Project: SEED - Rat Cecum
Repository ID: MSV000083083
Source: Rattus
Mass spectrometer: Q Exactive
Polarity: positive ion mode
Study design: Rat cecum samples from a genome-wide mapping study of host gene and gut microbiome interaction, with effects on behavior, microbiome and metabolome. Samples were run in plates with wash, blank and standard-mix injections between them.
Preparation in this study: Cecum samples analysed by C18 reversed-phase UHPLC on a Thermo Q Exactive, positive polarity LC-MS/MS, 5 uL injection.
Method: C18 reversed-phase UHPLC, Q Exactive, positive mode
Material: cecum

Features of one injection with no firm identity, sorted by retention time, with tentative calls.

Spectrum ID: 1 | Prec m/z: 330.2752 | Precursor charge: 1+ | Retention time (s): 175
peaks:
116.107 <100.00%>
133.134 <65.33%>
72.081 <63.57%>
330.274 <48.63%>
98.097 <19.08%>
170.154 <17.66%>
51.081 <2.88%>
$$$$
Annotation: Ion C17H36N3O3+, likely [M+H]+ of C17H35N3O3; structure open.
Peaks: 72.081: C4H10N+ | 98.097: C6H12N+ | 116.107: C6H14NO+ | 133.134: C6H17N2O+ | 170.154: C10H20NO+ | 330.274: C17H36N3O3+ (precursor)

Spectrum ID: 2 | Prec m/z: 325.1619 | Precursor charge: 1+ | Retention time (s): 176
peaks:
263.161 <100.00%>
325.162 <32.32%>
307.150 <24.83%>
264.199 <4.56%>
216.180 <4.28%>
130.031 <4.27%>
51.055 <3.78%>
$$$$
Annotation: Ion formula probably C15H26NaO6+.
Peaks: 263.161: C14H24NaO3+ (loss of CH2O3) | 325.162: C15H26NaO6+ (precursor)

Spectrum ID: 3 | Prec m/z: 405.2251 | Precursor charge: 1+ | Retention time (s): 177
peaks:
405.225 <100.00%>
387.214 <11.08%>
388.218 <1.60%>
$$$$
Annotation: Ion C21H34NaO6+, likely [M+Na]+ of C21H34O6; structure open.
Peaks: 387.214: C21H32NaO5+ (loss of H2O) | 405.225: C21H34NaO6+ (precursor)
Possible structures for C21H34O6 [M+Na]+ (probability): 16% Sarcostin, CC(O)C1(O)CCC2(O)C3(O)CC=C4CC(O)CCC4(C)C3CC(O)C12C | 3% CC(O)C1(O)CCC2(O)C3CC=C4CC(O)CCC4(C)C3C(O)C2(O)C1C | 81% none of these

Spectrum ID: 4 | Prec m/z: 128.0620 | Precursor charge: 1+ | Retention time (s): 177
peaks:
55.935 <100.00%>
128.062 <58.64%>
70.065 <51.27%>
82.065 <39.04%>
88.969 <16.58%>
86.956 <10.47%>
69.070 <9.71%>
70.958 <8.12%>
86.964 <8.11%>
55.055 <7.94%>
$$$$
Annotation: Likely inorganic or metal-containing ion. A better scan would help confirm this.

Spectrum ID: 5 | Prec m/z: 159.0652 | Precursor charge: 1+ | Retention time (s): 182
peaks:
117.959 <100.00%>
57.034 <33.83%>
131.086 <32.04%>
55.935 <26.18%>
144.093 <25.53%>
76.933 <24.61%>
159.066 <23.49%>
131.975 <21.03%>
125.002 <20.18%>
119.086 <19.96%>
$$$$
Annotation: Ion formula probably C7H11O4+. A better scan would help confirm this.

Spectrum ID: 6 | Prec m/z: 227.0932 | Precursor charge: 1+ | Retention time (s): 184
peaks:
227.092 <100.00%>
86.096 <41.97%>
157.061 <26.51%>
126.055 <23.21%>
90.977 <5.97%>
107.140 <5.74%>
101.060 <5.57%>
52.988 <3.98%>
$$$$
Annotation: Fragments with one fitting formula: 101.060 C5H9O2+, 86.096 C5H12N+. Commonly read as 86.096 (leucine or isoleucine immonium), though other structures fit.

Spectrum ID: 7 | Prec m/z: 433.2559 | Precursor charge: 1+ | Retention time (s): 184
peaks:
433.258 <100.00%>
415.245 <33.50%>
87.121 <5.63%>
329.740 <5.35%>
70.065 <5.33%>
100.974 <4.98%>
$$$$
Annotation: Mass differences fit H2O to 415.245. Fragments with one fitting formula: 70.065 C4H8N+. Commonly read as 70.065 (proline immonium), though other structures fit. Tentative formulas, best first: C20H37N2O8+ (54% of fragment height).

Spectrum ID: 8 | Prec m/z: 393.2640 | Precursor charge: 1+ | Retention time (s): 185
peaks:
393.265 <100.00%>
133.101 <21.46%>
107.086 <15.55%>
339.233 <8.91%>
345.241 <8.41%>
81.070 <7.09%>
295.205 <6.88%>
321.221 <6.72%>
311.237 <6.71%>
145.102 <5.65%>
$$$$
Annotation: Ion formula probably C23H37O5+.
Peaks: 81.070: C6H9+ | 107.086: C8H11+ | 133.101: C10H13+ | 145.102: C11H13+ | 295.205: C21H27O+ (loss of C2H10O4) | 311.237: C22H31O+ (loss of CH6O4) | 321.221: C23H29O+ (loss of H8O4) | 339.233: C23H31O2+ (loss of 3 H2O) | 345.241: C22H33O3+ (loss of CH4O2) | 393.265: C23H37O5+ (precursor)
Possible structures for C23H36O5 [M+H]+ (probability): 24% CC(CCC(=O)O)C1CCC2C(C=O)C(C3(C)CCC(O)CC3=O)CCC12C | 16% CC12CCC(O)CC1CCC1C2CCC2(C)C1CCC21OCOC12COCO2 | 6% CC12CCCCC1CCC1C2C(O)CC2(C)C1CCC21OCOC12COCO2 | 54% none of these

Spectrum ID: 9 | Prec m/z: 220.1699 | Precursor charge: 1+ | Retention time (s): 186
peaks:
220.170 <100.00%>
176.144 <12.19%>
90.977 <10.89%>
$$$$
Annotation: Ion C14H22NO+, likely [M+H]+ of C14H21NO; structure open. A better scan would help confirm this.
Peaks: 176.144: C12H18N+ (loss of C2H4O) | 220.170: C14H22NO+ (precursor)

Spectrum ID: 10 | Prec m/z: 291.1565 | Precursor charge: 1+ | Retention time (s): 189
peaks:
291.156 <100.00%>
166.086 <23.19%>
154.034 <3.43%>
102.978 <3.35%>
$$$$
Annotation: Ion formula probably C15H24NaO4+. A better scan would help confirm this.

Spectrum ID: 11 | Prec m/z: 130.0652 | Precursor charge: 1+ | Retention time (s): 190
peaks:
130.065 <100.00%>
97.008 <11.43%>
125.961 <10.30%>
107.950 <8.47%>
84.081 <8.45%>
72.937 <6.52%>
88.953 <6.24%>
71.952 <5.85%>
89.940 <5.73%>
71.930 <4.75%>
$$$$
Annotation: The ion is C9H8N+. This ion alone may not settle the call.

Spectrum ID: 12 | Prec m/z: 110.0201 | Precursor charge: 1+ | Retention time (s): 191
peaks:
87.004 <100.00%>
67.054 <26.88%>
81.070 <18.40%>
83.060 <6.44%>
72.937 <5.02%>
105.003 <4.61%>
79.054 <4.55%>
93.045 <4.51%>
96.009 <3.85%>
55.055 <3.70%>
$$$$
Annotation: Likely magnesium adduct ion: MgC2H4N3O+. A better scan would help confirm this.

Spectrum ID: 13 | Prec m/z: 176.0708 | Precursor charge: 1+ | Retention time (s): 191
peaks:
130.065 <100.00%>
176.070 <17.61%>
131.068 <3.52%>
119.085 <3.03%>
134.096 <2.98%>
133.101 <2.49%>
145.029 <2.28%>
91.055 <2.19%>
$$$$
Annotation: [M+H]+ of C10H9NO2, probably Indole-3-acetic acid, O=C(O)Cc1c[nH]c2ccccc12. Class: Indoles and derivatives.
Peaks: 130.065: C9H8N+ indolylmethyl (quinolinium) | 176.070: C10H10NO2+ (precursor)
Possible structures for C10H9NO2 [M+H]+ (probability): 77% Indole-3-acetic acid, O=C(O)Cc1c[nH]c2ccccc12 | 23% none of these

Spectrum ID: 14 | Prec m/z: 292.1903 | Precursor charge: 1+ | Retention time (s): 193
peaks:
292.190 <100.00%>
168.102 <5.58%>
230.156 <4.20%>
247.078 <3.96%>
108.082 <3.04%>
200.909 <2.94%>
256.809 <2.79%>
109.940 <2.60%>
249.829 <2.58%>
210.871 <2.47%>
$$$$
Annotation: Ion formula probably C17H26NO3+. A better scan would help confirm this.

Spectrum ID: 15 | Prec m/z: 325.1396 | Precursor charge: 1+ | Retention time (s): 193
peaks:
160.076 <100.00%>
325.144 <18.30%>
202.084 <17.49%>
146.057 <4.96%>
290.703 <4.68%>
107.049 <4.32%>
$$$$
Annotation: Tentative formulas, best first: C15H21N2O6+ (90% of fragment height). The first would be C15H20N2O6 as [M+H]+. If C15H21N2O6+: fragment formulas: 160.076 C10H10NO+, 107.049 C7H7O+.

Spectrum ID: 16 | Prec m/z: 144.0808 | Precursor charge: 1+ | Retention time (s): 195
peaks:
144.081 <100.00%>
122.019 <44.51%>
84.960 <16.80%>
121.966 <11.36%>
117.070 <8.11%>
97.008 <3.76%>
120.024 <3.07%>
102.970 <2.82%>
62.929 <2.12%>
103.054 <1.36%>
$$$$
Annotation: The ion is C10H10N+. Possibly formed in the source.

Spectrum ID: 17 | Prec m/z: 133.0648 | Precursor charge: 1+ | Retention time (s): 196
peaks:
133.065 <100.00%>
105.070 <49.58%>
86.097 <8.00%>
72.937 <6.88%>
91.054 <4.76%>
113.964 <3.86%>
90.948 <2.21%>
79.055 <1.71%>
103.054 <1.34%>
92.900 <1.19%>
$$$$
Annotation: Mass differences fit CO to 105.070. Fragments with one fitting formula: 105.070 C8H9+, 91.054 C7H7+, 86.097 C5H12N+. Commonly read as 86.097 (leucine or isoleucine immonium), though other structures fit.

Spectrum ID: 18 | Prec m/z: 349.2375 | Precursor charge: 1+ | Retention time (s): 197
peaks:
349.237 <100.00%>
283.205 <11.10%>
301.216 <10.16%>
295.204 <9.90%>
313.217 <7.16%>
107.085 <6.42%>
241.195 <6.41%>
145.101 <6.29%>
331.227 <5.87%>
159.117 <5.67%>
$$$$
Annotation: [M+H]+ of C21H32O4; best candidate, uncertain: Alfadolone, CC12CC(=O)C3C(CCC4CC(O)CCC43C)C1CCC2C(=O)CO. Class: Steroids and steroid derivatives.
Peaks: 107.085: C8H11+ | 145.101: C11H13+ | 159.117: C12H15+ | 241.195: C18H25+ | 283.205: C20H27O+ (loss of CH6O3) | 301.216: C20H29O2+ (loss of CH4O2) | 313.217: C21H29O2+ (loss of 2 H2O) | 331.227: C21H31O3+ (loss of H2O) | 349.237: C21H33O4+ (precursor)
Possible structures for C21H32O4 [M+H]+ (probability): 61% Alfadolone, CC12CC(=O)C3C(CCC4CC(O)CCC43C)C1CCC2C(=O)CO | 7% CC(=O)C1(O)CCC2C3CCC4CC(O)CCC4(C)C3C(=O)CC21C | 5% CC12CCCCC1CCC1C2C2CC3(C(O)O2)C(C(=O)CO)CCC13 | 4% CC12CCC(O)CC1CCC1C2C(=O)CC2(C)C1CCC(=O)C2(C)O | 23% none of these

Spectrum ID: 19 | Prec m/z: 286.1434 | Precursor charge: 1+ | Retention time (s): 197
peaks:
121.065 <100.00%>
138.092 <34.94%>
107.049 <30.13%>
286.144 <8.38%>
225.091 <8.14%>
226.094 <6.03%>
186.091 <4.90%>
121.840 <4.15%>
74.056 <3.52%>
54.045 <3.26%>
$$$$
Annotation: [M+H]+ of C17H19NO3, probably 3-(4-hydroxyphenyl)-N-[2-(4-hydroxyphenyl)ethyl]propanamide, O=C(CCc1ccc(O)cc1)NCCc1ccc(O)cc1. Class: Phenols.
Peaks: 107.049: C7H7O+ hydroxybenzyl | 121.065: C8H9O+ | 138.092: C8H12NO+ | 186.091: C12H12NO+ | 225.091: C15H13O2+ (loss of C2H7NO) | 286.144: C17H20NO3+ (precursor)
Possible structures for C17H19NO3 [M+H]+ (probability): 72% 3-(4-hydroxyphenyl)-N-[2-(4-hydroxyphenyl)ethyl]propanamide, O=C(CCc1ccc(O)cc1)NCCc1ccc(O)cc1 | 28% none of these

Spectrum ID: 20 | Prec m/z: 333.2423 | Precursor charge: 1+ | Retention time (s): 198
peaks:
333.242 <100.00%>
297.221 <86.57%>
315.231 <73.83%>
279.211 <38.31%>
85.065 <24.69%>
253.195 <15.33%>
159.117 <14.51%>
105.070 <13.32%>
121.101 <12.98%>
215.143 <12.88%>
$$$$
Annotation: [M+H]+ of C21H32O3; a weak lead is Alfaxalone, CC(=O)C1CCC2C3CCC4CC(O)CCC4(C)C3C(=O)CC12C or something close to it. Class: Steroids and steroid derivatives.
Peaks: 85.065: C5H9O+ | 105.070: C8H9+ | 121.101: C9H13+ | 159.117: C12H15+ | 215.143: C15H19O+ | 253.195: C19H25+ (loss of C2H8O3) | 279.211: C21H27+ (loss of 3 H2O) | 297.221: C21H29O+ (loss of 2 H2O) | 315.231: C21H31O2+ (loss of H2O) | 333.242: C21H33O3+ (precursor)
Possible structures for C21H32O3 [M+H]+ (probability): 45% Alfaxalone, CC(=O)C1CCC2C3CCC4CC(O)CCC4(C)C3C(=O)CC12C | 7% CC(=O)C1CCC2C3CCC4CC(O)CCC4(C)C3C3OC3C12C | 5% CC(=O)C1CCC2C3CCC4CC(O)CCC4(C)C34OC4CC12C | 5% CC1OC2C(=O)C3C(CCC4CC(O)CCC43C)C3CCC1C23C | 5% CC(=O)C1CCC2C3CCC4CCC(O)CC4(C)C3C(=O)CC12C | 33% none of these

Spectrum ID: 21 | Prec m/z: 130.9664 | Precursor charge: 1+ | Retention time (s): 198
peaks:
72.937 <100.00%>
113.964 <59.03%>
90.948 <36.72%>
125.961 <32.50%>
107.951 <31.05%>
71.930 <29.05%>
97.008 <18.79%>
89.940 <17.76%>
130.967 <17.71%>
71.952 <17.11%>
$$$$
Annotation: Likely inorganic or metal-containing ion.

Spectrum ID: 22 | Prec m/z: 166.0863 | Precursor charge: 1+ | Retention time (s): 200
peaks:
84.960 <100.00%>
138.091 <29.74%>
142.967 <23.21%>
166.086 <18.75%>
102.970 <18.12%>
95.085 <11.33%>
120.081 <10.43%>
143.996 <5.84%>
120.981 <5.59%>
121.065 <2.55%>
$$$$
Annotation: The ion is C9H12NO2+. Much of the strong signal is not assigned to this ion.

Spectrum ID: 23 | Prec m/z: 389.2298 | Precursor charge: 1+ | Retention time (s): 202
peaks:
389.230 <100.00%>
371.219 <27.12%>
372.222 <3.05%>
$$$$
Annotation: [M+Na]+ of C21H34O5; best candidate, uncertain: Arbaprostil, CCCCCC(C)(O)C=CC1C(O)CC(=O)C1CC=CCCCC(=O)O.
Peaks: 371.219: C21H32NaO4+ (loss of H2O) | 389.230: C21H34NaO5+ (precursor)
Possible structures for C21H34O5 [M+Na]+ (probability): 65% Arbaprostil, CCCCCC(C)(O)C=CC1C(O)CC(=O)C1CC=CCCCC(=O)O | 4% Prostaglandin E2 methyl ester, CCCCCC(O)C=CC1C(O)CC(=O)C1CC=CCCCC(=O)OC | 3% CCCCCC(O)C=CC1C(CCCCCCC(=O)O)=C(C=O)CC1O | 28% none of these

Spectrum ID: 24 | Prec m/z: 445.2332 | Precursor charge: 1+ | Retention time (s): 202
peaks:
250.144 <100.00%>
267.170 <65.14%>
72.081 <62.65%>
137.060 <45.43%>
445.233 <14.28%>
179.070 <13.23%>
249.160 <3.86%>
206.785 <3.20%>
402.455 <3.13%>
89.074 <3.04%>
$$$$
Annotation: [M+H]+ of C24H32N2O6; best candidate, uncertain: JBIR-94, COc1cc(CCC(=O)NCCCCNC(=O)CCc2ccc(O)c(OC)c2)ccc1O. Class: Phenols.
Peaks: 72.081: C4H10N+ | 137.060: C8H9O2+ | 179.070: C10H11O3+ | 250.144: C14H20NO3+ | 267.170: C14H23N2O3+ | 445.233: C24H33N2O6+ (precursor)
Possible structures for C24H32N2O6 [M+H]+ (probability): 70% JBIR-94, COc1cc(CCC(=O)NCCCCNC(=O)CCc2ccc(O)c(OC)c2)ccc1O | 30% none of these

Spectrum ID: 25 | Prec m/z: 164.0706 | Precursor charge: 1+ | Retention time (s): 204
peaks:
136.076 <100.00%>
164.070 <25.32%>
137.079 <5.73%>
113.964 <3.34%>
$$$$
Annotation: The ion is C9H10NO2+. A better scan would help confirm this.
Peaks: 136.076: C8H10NO+ (loss of CO) | 164.070: C9H10NO2+ (precursor)

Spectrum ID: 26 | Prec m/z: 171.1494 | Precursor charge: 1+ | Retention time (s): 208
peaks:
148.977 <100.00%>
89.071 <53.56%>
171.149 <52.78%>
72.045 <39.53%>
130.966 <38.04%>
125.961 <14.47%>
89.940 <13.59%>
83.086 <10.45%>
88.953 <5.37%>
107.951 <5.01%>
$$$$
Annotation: Ion formula probably C9H19N2O+.

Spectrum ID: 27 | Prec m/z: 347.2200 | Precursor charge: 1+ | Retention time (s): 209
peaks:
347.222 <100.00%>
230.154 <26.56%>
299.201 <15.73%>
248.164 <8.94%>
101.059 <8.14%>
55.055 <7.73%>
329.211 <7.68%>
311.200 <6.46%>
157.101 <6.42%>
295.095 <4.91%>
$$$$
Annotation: Ion formula probably C21H31O4+.
Peaks: 55.055: C4H7+ | 101.059: C5H9O2+ | 157.101: C12H13+ | 299.201: C20H27O2+ (loss of CH4O2) | 311.200: C21H27O2+ (loss of 2 H2O) | 329.211: C21H29O3+ (loss of H2O) | 347.222: C21H31O4+ (precursor)

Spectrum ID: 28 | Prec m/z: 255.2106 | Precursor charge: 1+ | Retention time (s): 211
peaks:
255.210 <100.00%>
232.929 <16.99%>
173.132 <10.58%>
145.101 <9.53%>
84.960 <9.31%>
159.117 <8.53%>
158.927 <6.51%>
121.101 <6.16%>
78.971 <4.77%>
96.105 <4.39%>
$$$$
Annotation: The ion is C19H27+.

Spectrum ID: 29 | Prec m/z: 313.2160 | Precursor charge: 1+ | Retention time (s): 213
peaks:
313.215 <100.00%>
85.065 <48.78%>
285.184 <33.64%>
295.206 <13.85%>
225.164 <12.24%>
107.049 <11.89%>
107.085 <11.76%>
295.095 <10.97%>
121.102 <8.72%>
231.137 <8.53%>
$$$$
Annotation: [M+H]+ of C21H28O2; best candidate, uncertain: dydrogesterone, CC(=O)C1CCC2C3C=CC4=CC(=O)CCC4(C)C3CCC12C.
Peaks: 85.065: C5H9O+ | 107.049: C7H7O+ | 107.085: C8H11+ | 121.102: C9H13+ | 225.164: C17H21+ (loss of C4H8O2) | 231.137: C15H19O2+ (loss of C6H10) | 285.184: C19H25O2+ (loss of C2H4) | 295.206: C21H27O+ (loss of H2O) | 313.215: C21H29O2+ (precursor)
Possible structures (probability): 51% dydrogesterone, CC(=O)C1CCC2C3C=CC4=CC(=O)CCC4(C)C3CCC12C as [M+H]+ | 16% CC(=O)C1CCC2C3C(=O)C=C4C=CCCC4(C)C3CCC12C as [M+H]+ | 5% C=C1CC2C(CCC3(C)C(C(C)=O)CCC23)C2CCC(=O)C=C12 as [M+H]+ | 4% 6beta-hydroxyprogesterone, CC(=O)C1CCC2C3CC(O)C4=CC(=O)CCC4(C)C3CCC12C as [M+H-H2O]+ | 24% none of these

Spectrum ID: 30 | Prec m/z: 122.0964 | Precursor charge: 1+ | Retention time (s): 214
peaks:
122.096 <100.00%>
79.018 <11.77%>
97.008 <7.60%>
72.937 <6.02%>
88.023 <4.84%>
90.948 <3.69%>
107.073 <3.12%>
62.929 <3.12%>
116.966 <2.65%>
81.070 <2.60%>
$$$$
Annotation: The ion is C8H12N+. A better scan would help confirm this.

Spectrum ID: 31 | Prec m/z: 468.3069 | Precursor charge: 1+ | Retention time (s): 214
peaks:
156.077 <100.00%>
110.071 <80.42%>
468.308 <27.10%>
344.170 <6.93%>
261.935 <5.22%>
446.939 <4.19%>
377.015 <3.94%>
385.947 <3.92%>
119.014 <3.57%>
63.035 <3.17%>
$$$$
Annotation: Ion formula probably C24H42N3O6+.
Peaks: 110.071: C5H8N3+ | 156.077: C6H10N3O2+ | 468.308: C24H42N3O6+ (precursor)

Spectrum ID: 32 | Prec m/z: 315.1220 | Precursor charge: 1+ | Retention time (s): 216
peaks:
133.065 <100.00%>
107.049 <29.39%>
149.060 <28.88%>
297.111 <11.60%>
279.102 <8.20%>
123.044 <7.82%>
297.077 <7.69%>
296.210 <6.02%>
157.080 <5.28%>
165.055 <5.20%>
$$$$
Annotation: [M+H]+ of C18H18O5; a weak lead is 6-Hydroxyenterolactone, O=C1OCC(Cc2cccc(O)c2)C1Cc1cc(O)ccc1O or something close to it. Class: Furanoid lignans.
Peaks: 107.049: C7H7O+ | 123.044: C7H7O2+ | 133.065: C9H9O+ | 149.060: C9H9O2+ | 165.055: C9H9O3+ | 279.102: C18H15O3+ (loss of 2 H2O) | 297.111: C18H17O4+ (loss of H2O)
Possible structures for C18H18O5 [M+H]+ (probability): 26% 5-Hydroxyenterolactone, O=C1OCC(Cc2cccc(O)c2)C1Cc1cc(O)cc(O)c1 | 10% 4'-Hydroxyenterolactone, O=C1OCC(Cc2ccc(O)c(O)c2)C1Cc1cccc(O)c1 | 8% 4-Hydroxyenterolactone, O=C1OCC(Cc2cccc(O)c2)C1Cc1ccc(O)c(O)c1 | 4% 6'-Hydroxyenterolactone, O=C1OCC(Cc2cc(O)ccc2O)C1Cc1cccc(O)c1 | 4% 6-Hydroxyenterolactone, O=C1OCC(Cc2cccc(O)c2)C1Cc1cc(O)ccc1O | 48% none of these

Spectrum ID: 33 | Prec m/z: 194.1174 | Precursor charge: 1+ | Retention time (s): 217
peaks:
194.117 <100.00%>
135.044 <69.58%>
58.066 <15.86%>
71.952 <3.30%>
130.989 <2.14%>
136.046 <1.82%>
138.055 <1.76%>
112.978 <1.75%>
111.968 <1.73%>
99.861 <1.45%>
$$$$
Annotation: [M]+ of C11H16NO2; best candidate, uncertain: (4-carboxyphenyl)methyl-trimethylazanium, C[N+](C)(C)Cc1ccc(C(=O)O)cc1.
Peaks: 58.066: C3H8N+ | 135.044: C8H7O2+ (loss of C3H9N) | 194.117: C11H16NO2+ (precursor)
Possible structures for C11H16NO2 [M]+ (probability): 57% (4-carboxyphenyl)methyl-trimethylazanium, C[N+](C)(C)Cc1ccc(C(=O)O)cc1 | 6% (3-carboxyphenyl)methyl-trimethylazanium, C[N+](C)(C)Cc1cccc(C(=O)O)c1 | 37% none of these

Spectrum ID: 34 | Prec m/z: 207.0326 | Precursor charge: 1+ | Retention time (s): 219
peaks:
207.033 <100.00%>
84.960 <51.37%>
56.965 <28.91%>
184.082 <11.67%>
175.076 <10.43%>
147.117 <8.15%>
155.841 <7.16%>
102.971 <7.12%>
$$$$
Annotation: Likely inorganic or metal-containing ion.
